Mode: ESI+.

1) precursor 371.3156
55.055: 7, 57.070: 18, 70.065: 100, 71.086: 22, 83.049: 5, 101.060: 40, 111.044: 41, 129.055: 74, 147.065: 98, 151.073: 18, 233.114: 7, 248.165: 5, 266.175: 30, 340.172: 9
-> By mass alone: 147.065 C6H11O4+, 129.055 C6H9O3+, 111.044 C6H7O2+, 101.060 C5H9O2+, 83.049 C5H7O+, 71.086 C5H11+, 70.065 C4H8N+, 57.070 C4H9+, 55.055 C4H7+. Commonly read as 70.065 (proline immonium), though other structures fit. Formula: undetermined. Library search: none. Eluted at 1.1 min.

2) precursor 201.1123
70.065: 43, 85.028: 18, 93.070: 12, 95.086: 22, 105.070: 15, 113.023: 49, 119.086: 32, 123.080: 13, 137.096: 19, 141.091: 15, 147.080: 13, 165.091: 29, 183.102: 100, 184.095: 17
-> Mass differences fit H2O to 183.102, 2 H2O to 165.091, C2H4O2 to 141.091, CH2O2 + H2O to 137.096. By mass alone: 141.091 C8H13O2+, 137.096 C9H13O+, 123.080 C8H11O+, 113.023 C5H5O3+, 95.086 C7H11+, 93.070 C7H9+, 85.028 C4H5O2+, 70.065 C4H8N+. Commonly read as 70.065 (proline immonium), though other structures fit. Formula: undetermined. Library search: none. Eluted at 1.1 min.

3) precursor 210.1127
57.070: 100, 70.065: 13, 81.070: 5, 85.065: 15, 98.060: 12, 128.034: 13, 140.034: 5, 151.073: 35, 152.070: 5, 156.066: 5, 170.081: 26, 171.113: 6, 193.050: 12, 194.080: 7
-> Ion formula probably C11H16NO3+. Estimated probability 0.78. Eluted at 1.1 min.
Fragment ions: 170.081 C8H12NO3+; 156.066 C7H10NO3+; 152.070 C8H10NO2+; 140.034 C6H6NO3+; 128.034 C5H6NO3+; 98.060 C5H8NO+; 85.065 C5H9O+; 81.070 C6H9+; 70.065 C4H8N+; 57.070 C4H9+

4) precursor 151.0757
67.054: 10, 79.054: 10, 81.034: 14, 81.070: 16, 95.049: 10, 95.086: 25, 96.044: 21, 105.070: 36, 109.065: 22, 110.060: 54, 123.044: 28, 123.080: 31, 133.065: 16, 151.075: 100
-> Composition C9H11O2+; not identified further. Estimated probability 0.94. Eluted at 1.1 min.
Fragment ions: 151.075 precursor; 133.065 C9H9O+; 123.080 C8H11O+; 123.044 C7H7O2+; 109.065 C7H9O+; 105.070 C8H9+; 95.086 C7H11+; 95.049 C6H7O+; 81.070 C6H9+; 81.034 C5H5O+; 79.054 C6H7+; 67.054 C5H7+

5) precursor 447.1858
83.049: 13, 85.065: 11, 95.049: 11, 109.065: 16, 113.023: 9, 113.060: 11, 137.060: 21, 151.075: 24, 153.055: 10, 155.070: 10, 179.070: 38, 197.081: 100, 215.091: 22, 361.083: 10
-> Ion formula probably C20H31O11+. Estimated probability 0.78. Eluted at 1.1 min.
Fragment ions: 215.091 C10H15O5+; 197.081 C10H13O4+; 179.070 C10H11O3+; 155.070 C8H11O3+; 153.055 C8H9O3+; 151.075 C9H11O2+; 137.060 C8H9O2+; 113.060 C6H9O2+; 113.023 C5H5O3+; 109.065 C7H9O+; 95.049 C6H7O+; 85.065 C5H9O+; 83.049 C5H7O+

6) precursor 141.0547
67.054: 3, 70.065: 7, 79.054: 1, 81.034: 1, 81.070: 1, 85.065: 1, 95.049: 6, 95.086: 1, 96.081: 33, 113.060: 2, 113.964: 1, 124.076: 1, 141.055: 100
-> Mass differences fit CH2O2 to 95.049. By mass alone: 113.060 C6H9O2+, 95.049 C6H7O+, 67.054 C5H7+. Formula: undetermined. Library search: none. Eluted at 1.1 min.

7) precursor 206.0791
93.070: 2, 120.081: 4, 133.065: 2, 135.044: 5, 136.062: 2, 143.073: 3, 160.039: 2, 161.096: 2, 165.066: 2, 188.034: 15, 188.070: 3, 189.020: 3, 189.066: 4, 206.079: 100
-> Composition C9H13NNaO3+; not identified further. Another ion of the same compound would help confirm this. Eluted at 1.1 min.

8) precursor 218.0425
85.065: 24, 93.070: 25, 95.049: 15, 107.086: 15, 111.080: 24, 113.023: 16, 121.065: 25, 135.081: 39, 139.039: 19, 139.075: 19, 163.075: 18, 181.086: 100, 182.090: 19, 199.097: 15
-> Ion formula probably C9H9NNaO4+. This scan alone may not settle the call. Some main peaks are unassigned, so the spectrum may be mixed. Eluted at 1.2 min.

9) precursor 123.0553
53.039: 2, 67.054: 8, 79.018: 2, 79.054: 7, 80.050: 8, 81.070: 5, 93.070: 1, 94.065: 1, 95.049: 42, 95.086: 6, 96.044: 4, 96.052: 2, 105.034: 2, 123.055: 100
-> Composition C6H7N2O+; not identified further. Eluted at 1.2 min.

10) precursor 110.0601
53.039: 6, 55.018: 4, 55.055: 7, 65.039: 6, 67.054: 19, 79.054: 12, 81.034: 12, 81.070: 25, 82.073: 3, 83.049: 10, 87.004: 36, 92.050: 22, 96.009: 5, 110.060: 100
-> Likely formula C6H7NO ([M+H]+, ion C6H8NO+). Estimated probability 0.89. Eluted at 1.2 min.
Possible structures for C6H7NO [M+H]+ (probability): 2-aminophenol, Nc1ccccc1O, p=0.05; 2-methyl-4-oxopent-2-enenitrile, CC(=O)C=C(C)C#N, p=0.04; 3-oxocyclopentanecarbonitrile, N#CC1CCC(=O)C1, p=0.03; not listed, p=0.88
Fragment ions: 110.060 precursor; 92.050 C6H6N+; 83.049 C5H7O+; 81.034 C5H5O+; 67.054 C5H7+; 65.039 C5H5+; 55.055 C4H7+; 55.018 C3H3O+; 53.039 C4H5+

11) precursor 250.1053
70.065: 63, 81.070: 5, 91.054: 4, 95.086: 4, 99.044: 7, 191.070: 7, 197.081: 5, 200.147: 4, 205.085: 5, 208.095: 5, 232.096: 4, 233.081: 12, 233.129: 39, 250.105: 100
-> By mass alone: 99.044 C5H7O2+, 95.086 C7H11+, 91.054 C7H7+, 81.070 C6H9+, 70.065 C4H8N+. Commonly read as 70.065 (proline immonium), though other structures fit. Formula: undetermined. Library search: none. Eluted at 1.2 min.

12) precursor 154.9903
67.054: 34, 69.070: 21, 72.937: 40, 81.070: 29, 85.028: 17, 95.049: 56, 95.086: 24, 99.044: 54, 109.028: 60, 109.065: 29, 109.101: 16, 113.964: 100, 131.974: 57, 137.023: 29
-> Probably not a sample metabolite as such: iron adduct ion, FeC4H7N2O+. This scan alone may not settle the call. Estimated probability 0.91. Eluted at 1.2 min.

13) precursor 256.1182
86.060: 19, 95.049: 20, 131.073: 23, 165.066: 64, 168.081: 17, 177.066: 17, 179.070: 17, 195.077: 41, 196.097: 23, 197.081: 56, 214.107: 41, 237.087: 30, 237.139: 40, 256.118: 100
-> Composition C12H18NO5+; not identified further. This scan alone may not settle the call. Estimated probability 0.95. Eluted at 1.2 min.
Fragment ions: 256.118 precursor; 214.107 C10H16NO4+; 197.081 C10H13O4+; 196.097 C10H14NO3+; 179.070 C10H11O3+; 131.073 C9H9N+•; 95.049 C6H7O+; 86.060 C4H8NO+

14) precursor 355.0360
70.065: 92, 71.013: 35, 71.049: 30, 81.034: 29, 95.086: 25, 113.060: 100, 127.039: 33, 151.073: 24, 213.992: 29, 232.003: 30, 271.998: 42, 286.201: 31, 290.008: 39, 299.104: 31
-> By mass alone: 127.039 C6H7O3+, 113.060 C6H9O2+, 95.086 C7H11+, 81.034 C5H5O+, 71.049 C4H7O+, 71.013 C3H3O2+, 70.065 C4H8N+. Commonly read as 70.065 (proline immonium), though other structures fit. Formula: undetermined. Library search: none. Eluted at 1.3 min.

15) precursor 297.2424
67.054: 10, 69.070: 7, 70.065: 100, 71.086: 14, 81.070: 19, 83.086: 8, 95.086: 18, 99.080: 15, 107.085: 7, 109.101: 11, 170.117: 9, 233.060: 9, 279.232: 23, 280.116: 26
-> Mass differences fit H2O to 279.232. By mass alone: 109.101 C8H13+, 107.085 C8H11+, 99.080 C6H11O+, 95.086 C7H11+, 83.086 C6H11+, 81.070 C6H9+, 71.086 C5H11+, 70.065 C4H8N+, 69.070 C5H9+, 67.054 C5H7+. Commonly read as 70.065 (proline immonium), though other structures fit. Formula: undetermined. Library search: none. Eluted at 1.3 min.

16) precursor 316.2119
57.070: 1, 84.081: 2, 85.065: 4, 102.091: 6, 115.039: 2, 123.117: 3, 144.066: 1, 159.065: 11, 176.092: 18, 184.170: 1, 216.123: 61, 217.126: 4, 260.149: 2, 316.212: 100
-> [M+H]+ of C16H29NO5; best candidate, uncertain: COC(=O)CCC(=O)OCCN1C(C)(C)CC(O)CC1(C)C. Estimated probability 0.66. Eluted at 1.3 min.
Possible structures for C16H29NO5 [M+H]+ (probability): COC(=O)CCC(=O)OCCN1C(C)(C)CC(O)CC1(C)C, p=0.66; C=C(CC(=O)OC)OOCCN1C(C)(C)CC(O)CC1(C)C, p=0.06; COC(=O)CCC(=O)OCCN1C(C)(C)CCC(O)C1(C)C, p=0.03; not listed, p=0.25
Fragment ions: 316.212 precursor; 216.123 C10H18NO4+; 176.092 C7H14NO4+; 159.065 C7H11O4+; 123.117 C9H15+; 115.039 C5H7O3+; 102.091 C5H12NO+; 85.065 C5H9O+

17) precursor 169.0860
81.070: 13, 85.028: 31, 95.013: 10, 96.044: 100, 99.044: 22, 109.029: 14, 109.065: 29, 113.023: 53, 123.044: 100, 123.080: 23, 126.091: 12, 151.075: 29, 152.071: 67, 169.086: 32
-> Likely formula C9H12O3 ([M+H]+, ion C9H13O3+). Estimated probability 0.78. Eluted at 1.3 min.
Fragment ions: 169.086 precursor; 151.075 C9H11O2+; 123.080 C8H11O+; 123.044 C7H7O2+; 113.023 C5H5O3+; 109.065 C7H9O+; 109.029 C6H5O2+; 99.044 C5H7O2+; 95.013 C5H3O2+; 85.028 C4H5O2+; 81.070 C6H9+

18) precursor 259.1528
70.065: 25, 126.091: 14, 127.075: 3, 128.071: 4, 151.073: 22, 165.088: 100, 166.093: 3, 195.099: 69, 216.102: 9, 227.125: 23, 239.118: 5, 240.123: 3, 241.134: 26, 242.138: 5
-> By mass alone: 126.091 C7H12NO+, 70.065 C4H8N+. Commonly read as 70.065 (proline immonium), though other structures fit. Formula: undetermined. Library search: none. Eluted at 1.3 min.

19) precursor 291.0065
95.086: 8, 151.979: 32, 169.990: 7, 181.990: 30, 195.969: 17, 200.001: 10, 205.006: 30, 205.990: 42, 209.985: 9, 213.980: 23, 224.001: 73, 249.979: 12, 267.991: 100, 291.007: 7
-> Probably not a sample metabolite as such: iron adduct ion, FeC11H11N2O4+. Estimated probability 0.90. Eluted at 1.4 min.

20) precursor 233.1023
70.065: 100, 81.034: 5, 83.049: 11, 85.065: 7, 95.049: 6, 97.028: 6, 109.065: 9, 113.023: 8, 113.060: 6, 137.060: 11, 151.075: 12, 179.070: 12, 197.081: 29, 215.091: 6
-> Mass differences fit 2 H2O to 197.081, 3 H2O to 179.070. By mass alone: 113.060 C6H9O2+, 113.023 C5H5O3+, 109.065 C7H9O+, 97.028 C5H5O2+, 95.049 C6H7O+, 85.065 C5H9O+, 83.049 C5H7O+, 81.034 C5H5O+, 70.065 C4H8N+. Commonly read as 70.065 (proline immonium), though other structures fit. Formula: undetermined. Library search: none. Eluted at 1.4 min.

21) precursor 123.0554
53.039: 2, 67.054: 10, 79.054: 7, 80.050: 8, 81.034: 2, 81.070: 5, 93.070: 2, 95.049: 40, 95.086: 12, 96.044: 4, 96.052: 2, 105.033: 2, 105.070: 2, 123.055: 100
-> Composition C6H7N2O+; not identified further. Eluted at 1.4 min.

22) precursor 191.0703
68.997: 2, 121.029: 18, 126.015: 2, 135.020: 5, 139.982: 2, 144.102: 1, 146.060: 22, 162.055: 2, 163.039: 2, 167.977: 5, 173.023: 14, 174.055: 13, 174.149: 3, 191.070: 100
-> Ion formula probably C11H11O3+. Eluted at 1.4 min.

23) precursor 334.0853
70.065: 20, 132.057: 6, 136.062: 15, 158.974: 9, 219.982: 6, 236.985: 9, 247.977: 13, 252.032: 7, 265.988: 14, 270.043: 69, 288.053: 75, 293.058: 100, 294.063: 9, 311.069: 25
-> By mass alone: 136.062 C5H6N5+, 70.065 C4H8N+. Commonly read as 70.065 (proline immonium), though other structures fit. Formula: undetermined. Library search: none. Eluted at 1.4 min.

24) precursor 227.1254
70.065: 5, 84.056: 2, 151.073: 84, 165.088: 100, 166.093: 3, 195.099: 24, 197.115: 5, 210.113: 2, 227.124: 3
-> Mass differences fit CH4O to 195.099. By mass alone: 70.065 C4H8N+. Formula candidates: C10H20NaO4+ (69% of fragment height). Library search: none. Eluted at 1.4 min.

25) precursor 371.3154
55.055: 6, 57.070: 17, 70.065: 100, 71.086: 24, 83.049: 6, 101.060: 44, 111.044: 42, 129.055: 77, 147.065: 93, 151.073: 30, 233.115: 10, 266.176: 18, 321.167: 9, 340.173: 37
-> By mass alone: 147.065 C6H11O4+, 129.055 C6H9O3+, 111.044 C6H7O2+, 101.060 C5H9O2+, 83.049 C5H7O+, 71.086 C5H11+, 70.065 C4H8N+, 57.070 C4H9+, 55.055 C4H7+. Commonly read as 70.065 (proline immonium), though other structures fit. Formula: undetermined. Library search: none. Eluted at 1.4 min.

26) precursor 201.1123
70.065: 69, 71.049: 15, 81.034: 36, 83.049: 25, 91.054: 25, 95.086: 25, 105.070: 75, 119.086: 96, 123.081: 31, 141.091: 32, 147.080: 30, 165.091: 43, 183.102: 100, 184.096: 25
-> Mass differences fit H2O to 183.102, 2 H2O to 165.091, 3 H2O to 147.080, C2H4O2 to 141.091. By mass alone: 141.091 C8H13O2+, 123.081 C8H11O+, 95.086 C7H11+, 83.049 C5H7O+, 81.034 C5H5O+, 71.049 C4H7O+, 70.065 C4H8N+. Commonly read as 70.065 (proline immonium), though other structures fit. Formula: undetermined. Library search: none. Eluted at 1.5 min.

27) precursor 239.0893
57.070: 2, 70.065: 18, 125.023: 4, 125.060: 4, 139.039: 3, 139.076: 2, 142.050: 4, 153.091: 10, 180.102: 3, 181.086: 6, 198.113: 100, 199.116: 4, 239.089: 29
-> By mass alone: 153.091 C9H13O2+, 70.065 C4H8N+. Commonly read as 70.065 (proline immonium), though other structures fit. Formula: undetermined. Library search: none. Eluted at 1.5 min.

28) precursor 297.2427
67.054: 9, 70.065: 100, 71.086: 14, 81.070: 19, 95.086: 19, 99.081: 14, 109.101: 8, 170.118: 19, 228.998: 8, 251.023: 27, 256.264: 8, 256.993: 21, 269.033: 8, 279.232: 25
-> Mass differences fit H2O to 279.232. By mass alone: 109.101 C8H13+, 99.081 C6H11O+, 95.086 C7H11+, 81.070 C6H9+, 71.086 C5H11+, 70.065 C4H8N+, 67.054 C5H7+. Commonly read as 70.065 (proline immonium), though other structures fit. Formula: undetermined. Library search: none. Eluted at 1.5 min.

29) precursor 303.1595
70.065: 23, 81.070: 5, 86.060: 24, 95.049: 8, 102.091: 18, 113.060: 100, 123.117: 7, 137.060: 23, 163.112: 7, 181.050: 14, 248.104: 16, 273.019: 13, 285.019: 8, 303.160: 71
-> By mass alone: 163.112 C11H15O+, 137.060 C8H9O2+, 123.117 C9H15+, 113.060 C6H9O2+, 102.091 C5H12NO+, 95.049 C6H7O+, 86.060 C4H8NO+, 70.065 C4H8N+. Commonly read as 70.065 (proline immonium), though other structures fit. Formula: undetermined. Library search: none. Eluted at 1.5 min.

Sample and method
Source given for the study: Alternaria
Mass spectrometer: Q Exactive
This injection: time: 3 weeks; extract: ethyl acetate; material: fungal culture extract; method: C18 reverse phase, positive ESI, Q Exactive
Study: Chemical and Genetic Fungal Diversity
Keywords: LCMS, ALTERNARIA
